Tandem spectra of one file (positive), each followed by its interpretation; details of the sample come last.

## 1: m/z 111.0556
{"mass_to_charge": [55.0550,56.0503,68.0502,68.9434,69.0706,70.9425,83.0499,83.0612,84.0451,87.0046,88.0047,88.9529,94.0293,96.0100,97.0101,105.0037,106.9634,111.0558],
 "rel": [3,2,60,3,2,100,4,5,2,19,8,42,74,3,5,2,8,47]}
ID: Likely formula C5H6N2O ([M+H]+, ion C5H7N2O+). tR 6.9 min.

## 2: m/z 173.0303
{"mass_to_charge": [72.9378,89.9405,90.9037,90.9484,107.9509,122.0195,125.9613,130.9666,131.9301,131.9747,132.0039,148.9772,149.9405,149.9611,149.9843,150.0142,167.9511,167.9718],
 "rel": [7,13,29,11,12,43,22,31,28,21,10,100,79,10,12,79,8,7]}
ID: Likely inorganic or metal-containing ion. tR 6.7 min.

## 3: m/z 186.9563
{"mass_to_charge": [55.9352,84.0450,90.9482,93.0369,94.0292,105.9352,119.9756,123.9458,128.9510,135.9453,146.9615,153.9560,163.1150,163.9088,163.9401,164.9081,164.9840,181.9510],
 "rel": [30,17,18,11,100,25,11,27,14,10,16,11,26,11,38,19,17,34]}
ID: Likely inorganic or metal-containing ion. tR 6.8 min.

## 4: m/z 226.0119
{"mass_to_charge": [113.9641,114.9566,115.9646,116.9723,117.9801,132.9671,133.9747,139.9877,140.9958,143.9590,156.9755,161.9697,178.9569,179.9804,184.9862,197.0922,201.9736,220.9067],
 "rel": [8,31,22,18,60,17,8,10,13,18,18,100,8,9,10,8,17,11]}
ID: Likely inorganic or metal-containing ion. tR 6.1 min.

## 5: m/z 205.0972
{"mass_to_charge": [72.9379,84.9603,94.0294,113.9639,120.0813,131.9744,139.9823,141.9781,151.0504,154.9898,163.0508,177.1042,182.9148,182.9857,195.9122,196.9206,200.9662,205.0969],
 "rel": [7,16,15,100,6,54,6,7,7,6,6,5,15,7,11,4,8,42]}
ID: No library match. Formula: undetermined. By mass alone: 120.0813 C8H10N+, 94.0294 C5H4NO+. tR 6.6 min.

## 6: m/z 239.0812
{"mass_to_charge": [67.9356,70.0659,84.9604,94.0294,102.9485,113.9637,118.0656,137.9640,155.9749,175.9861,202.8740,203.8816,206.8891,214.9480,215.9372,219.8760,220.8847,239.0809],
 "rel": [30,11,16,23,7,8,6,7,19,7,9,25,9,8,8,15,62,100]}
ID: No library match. Formula: undetermined. By mass alone: 118.0656 C8H8N+, 94.0294 C5H4NO+, 70.0659 C4H8N+. tR 6.5 min.

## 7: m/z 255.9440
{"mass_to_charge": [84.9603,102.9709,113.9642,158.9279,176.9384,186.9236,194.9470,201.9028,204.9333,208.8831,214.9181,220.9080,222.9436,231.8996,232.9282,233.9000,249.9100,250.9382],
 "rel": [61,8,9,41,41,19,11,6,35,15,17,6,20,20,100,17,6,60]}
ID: Likely inorganic or metal-containing ion. tR 6.2 min.

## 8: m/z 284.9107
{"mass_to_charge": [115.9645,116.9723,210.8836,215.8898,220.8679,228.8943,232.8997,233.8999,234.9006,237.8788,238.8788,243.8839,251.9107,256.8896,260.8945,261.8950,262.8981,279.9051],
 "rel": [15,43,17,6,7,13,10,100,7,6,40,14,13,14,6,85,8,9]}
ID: Likely inorganic or metal-containing ion. tR 6.1 min.

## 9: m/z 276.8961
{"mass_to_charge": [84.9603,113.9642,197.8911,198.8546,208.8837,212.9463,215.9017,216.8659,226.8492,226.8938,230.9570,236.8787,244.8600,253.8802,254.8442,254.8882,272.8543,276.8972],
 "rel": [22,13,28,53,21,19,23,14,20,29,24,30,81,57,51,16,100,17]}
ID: Likely inorganic or metal-containing ion. tR 6.3 min.

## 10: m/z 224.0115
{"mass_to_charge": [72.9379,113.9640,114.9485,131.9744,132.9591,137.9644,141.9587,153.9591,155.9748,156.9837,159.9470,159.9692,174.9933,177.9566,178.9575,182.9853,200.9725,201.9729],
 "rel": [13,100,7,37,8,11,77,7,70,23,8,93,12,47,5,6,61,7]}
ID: Likely inorganic or metal-containing ion. tR 6.4 min.

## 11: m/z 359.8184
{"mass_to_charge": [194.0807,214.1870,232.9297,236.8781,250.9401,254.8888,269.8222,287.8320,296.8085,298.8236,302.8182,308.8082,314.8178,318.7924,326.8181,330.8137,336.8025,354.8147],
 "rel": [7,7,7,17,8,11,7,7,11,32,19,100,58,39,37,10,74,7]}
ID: Likely inorganic or metal-containing ion. tR 6.3 min.

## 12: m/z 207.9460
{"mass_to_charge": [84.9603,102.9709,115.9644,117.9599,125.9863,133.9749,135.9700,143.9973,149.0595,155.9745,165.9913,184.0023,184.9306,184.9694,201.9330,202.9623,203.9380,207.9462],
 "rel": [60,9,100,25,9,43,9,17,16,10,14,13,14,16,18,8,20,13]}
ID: Likely inorganic or metal-containing ion. tR 6.6 min.

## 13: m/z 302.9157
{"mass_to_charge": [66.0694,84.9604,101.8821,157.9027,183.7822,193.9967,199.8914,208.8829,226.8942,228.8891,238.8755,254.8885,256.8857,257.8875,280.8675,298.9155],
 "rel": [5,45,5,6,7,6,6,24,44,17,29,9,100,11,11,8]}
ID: Likely inorganic or metal-containing ion. tR 6.2 min.

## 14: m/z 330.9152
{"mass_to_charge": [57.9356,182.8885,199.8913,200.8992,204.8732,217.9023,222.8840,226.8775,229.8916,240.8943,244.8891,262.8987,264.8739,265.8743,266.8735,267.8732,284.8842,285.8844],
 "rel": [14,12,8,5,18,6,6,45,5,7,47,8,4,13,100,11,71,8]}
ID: Likely inorganic or metal-containing ion. tR 6.1 min.

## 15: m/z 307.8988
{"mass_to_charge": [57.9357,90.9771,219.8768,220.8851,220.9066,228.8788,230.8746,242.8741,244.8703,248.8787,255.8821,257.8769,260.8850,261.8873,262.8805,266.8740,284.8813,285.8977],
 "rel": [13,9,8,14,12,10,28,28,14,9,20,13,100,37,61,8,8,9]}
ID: Likely inorganic or metal-containing ion. tR 6.0 min.

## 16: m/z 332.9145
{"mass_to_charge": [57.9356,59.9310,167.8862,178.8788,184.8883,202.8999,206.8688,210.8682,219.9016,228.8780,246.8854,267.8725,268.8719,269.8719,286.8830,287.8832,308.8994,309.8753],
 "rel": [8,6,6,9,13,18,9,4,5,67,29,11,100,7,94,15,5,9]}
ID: Likely inorganic or metal-containing ion. tR 6.1 min.

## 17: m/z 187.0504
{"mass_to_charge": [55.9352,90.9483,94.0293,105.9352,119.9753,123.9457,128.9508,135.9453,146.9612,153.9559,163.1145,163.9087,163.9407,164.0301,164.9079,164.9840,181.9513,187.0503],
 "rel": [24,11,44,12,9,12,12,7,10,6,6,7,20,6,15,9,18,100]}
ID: Possibly a dimer of the ion at 94.0293. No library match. Formula: undetermined. By mass alone: 94.0293 C5H4NO+. tR 6.7 min.

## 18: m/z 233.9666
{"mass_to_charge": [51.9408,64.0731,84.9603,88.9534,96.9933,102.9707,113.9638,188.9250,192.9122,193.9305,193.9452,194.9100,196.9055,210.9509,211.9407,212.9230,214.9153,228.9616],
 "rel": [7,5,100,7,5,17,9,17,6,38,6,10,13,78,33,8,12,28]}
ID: Likely inorganic or metal-containing ion. tR 6.2 min.

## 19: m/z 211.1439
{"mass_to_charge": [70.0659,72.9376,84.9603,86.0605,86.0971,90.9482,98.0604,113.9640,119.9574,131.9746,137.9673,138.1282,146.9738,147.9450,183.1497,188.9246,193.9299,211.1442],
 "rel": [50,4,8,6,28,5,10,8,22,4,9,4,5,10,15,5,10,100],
 "ion": ["C4H8N+ (C7H11NO2 lost)","","","C4H8NO+ (C7H11NO lost)","C5H12N+ (C6H7NO2 lost)","","C5H8NO+ (C6H11NO lost)","","","","","C9H16N+ (C2H3NO2 lost)","","","C10H19N2O+ (CO lost)","","","precursor"]}
ID: Likely formula C11H18N2O2 ([M+H]+, ion C11H19N2O2+). Class: Carboxylic acids and derivatives. tR 6.4 min.
Candidates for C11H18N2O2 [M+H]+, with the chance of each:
  Cyclo(proline-leucine), CC(C)CC1NC(=O)C2CCCN2C1=O (35%)
  other (65%)

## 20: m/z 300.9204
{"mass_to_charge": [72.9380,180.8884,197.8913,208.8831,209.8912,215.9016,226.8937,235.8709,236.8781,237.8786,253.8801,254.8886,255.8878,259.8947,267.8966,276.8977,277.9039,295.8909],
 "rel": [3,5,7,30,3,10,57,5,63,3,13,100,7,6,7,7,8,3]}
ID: Likely inorganic or metal-containing ion. tR 6.3 min.

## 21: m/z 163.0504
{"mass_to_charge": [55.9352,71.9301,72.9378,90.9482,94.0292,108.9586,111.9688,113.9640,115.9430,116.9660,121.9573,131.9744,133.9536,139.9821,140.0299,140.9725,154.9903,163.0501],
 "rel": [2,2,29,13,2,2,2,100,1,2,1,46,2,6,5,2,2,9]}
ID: Ion formula probably C8H7N2O2+. Some main peaks are unassigned, so the spectrum may be mixed. tR 6.5 min.

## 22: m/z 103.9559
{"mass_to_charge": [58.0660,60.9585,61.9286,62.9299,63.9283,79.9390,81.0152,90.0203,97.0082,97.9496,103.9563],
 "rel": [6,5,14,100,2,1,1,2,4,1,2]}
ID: Likely inorganic or metal-containing ion. tR 6.0 min.

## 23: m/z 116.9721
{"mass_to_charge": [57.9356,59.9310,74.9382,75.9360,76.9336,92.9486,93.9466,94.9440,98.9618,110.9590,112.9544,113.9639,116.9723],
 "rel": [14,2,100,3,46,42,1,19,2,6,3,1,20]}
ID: Likely inorganic or metal-containing ion. tR 6.1 min.

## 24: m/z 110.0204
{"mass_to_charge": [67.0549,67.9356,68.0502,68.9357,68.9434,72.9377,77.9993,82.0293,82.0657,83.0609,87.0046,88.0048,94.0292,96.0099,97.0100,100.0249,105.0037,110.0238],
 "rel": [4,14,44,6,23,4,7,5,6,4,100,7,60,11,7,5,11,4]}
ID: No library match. Formula: undetermined. tR 6.9 min.

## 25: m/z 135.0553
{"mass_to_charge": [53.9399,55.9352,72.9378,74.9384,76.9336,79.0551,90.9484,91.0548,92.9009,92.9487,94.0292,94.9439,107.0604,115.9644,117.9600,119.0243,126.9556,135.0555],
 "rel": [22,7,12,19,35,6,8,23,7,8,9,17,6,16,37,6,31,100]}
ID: Ion formula C7H7N2O+; adduct and structure open. Some main peaks are unassigned, so the spectrum may be mixed. tR 6.6 min.

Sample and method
Acquired on: Q Exactive
Study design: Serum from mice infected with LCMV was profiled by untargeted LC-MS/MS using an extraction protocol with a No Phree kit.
Run type: blank
Method: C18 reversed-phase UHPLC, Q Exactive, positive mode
Dataset: Lab Serum Samples - No Phree Kit 020520
Tags: mouse, serum
